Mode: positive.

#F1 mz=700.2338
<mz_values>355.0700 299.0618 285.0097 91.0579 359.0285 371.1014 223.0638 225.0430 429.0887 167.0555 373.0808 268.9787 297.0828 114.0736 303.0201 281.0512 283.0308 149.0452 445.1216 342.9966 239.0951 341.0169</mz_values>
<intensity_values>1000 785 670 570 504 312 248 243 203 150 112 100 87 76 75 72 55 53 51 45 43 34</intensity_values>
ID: Likely siloxane background ion. RT 12.7 min.

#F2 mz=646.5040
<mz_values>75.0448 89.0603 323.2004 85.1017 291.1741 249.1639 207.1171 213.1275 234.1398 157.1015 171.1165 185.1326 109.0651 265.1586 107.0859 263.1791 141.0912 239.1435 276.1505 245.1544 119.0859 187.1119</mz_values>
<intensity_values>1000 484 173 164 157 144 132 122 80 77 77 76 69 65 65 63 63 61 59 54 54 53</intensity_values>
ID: Likely formula C39H64O6 ([M+NH4]+, ion C39H68NO6+). RT 12.7 min.
Peaks: 323.2004: C22H27O2+ | 291.1741: C21H23O+ | 265.1586: C19H21O+ | 263.1791: C20H23+ | 249.1639: C19H21+ | 245.1544: C16H21O2+ | 239.1435: C17H19O+ | 213.1275: C15H17O+ | 207.1171: C16H15+ | 187.1119: C13H15O+ | 185.1326: C14H17+ | 171.1165: C13H15+ | 157.1015: C12H13+ | 141.0912: C8H13O2+ | 119.0859: C9H11+ | 109.0651: C7H9O+ | 107.0859: C8H11+ | 85.1017: C6H13+ | 75.0448: C3H7O2+

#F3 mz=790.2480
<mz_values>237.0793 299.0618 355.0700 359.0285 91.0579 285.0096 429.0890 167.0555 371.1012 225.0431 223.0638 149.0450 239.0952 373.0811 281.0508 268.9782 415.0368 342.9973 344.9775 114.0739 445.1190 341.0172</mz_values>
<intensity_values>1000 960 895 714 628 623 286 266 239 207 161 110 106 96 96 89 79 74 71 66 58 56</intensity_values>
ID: Likely siloxane background ion. RT 12.7 min.

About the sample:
Source given for the study: Bacillariophyta
MS platform: Q Exactive
Preparation in this study: Culture extracts concentrated by PPL solid-phase extraction; analysed on a Q Exactive LC-MS.
Extract: PPL solid-phase extraction
Project: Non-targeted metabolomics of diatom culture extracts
